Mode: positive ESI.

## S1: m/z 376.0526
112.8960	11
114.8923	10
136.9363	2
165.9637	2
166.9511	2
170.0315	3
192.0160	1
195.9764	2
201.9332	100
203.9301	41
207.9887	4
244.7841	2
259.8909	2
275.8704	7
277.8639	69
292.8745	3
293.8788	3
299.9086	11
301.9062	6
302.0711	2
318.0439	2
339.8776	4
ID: Reads as inorganic or metal-containing ion. (p = 0.65). Observed at 0.4 min.

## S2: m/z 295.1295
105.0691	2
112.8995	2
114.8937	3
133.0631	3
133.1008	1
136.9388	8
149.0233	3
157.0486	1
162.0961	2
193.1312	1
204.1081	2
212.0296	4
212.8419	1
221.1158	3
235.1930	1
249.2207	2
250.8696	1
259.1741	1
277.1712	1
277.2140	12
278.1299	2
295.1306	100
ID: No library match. Formula: undetermined. Fragments with one fitting formula: 133.1008 C10H13+, 105.0691 C8H9+. Observed at 0.5 min.

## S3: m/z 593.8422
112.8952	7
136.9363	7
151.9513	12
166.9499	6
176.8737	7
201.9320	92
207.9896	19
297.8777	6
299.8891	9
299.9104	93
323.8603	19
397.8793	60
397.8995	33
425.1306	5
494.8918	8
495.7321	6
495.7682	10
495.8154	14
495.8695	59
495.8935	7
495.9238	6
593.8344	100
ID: Reads as inorganic or metal-containing ion. (p = 0.65). Observed at 0.5 min.

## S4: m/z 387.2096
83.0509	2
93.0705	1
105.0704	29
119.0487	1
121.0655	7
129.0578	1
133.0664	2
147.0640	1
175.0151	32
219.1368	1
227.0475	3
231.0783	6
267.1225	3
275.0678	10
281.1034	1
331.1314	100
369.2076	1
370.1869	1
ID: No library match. Formula: undetermined. Fragments with one fitting formula: 121.0655 C8H9O+, 105.0704 C8H9+. Observed at 0.7 min.

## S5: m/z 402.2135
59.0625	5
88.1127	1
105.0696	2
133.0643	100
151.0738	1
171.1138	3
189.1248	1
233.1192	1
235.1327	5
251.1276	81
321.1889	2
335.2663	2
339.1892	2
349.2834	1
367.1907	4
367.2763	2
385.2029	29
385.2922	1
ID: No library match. Tentative formulas, best first: C19H32NO8+, score 0.14. Observed at 0.9 min.

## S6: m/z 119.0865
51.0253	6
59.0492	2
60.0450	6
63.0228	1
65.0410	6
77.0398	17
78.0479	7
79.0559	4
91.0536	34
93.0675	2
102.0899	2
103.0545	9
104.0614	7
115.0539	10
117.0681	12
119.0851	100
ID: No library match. Formula: undetermined. Precursor loses C3H6 to 77.0398. Fragments with one fitting formula: 103.0545 C8H7+, 91.0536 C7H7+. Often a marker: 91.0536 (benzyl or tropylium); isomers are possible. Observed at 0.6 min.

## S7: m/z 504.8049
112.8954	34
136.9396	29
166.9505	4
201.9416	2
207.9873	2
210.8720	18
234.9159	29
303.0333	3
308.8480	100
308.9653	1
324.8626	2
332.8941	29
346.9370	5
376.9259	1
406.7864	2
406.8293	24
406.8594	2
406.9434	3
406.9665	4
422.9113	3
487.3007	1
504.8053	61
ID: Reads as inorganic or metal-containing ion. (p = 0.80). Observed at 0.5 min.

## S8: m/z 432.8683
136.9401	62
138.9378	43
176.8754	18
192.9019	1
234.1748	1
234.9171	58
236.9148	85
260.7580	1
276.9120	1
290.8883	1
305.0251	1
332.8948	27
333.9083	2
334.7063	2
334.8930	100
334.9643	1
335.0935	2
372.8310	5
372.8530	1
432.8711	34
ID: Reads as inorganic or metal-containing ion. (p = 0.80). Observed at 0.5 min.

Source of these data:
Source: Mus musculus
Study design: Tibialis anterior muscle from wild type mice and mdx/mTR mice, a model of muscular dystrophy, was profiled by metabolomics and shotgun lipidomics. The two genotype groups (6 mice each) are compared.
This injection: genotype: wild type; method: positive mode; material: tibialis anterior skeletal muscle
Data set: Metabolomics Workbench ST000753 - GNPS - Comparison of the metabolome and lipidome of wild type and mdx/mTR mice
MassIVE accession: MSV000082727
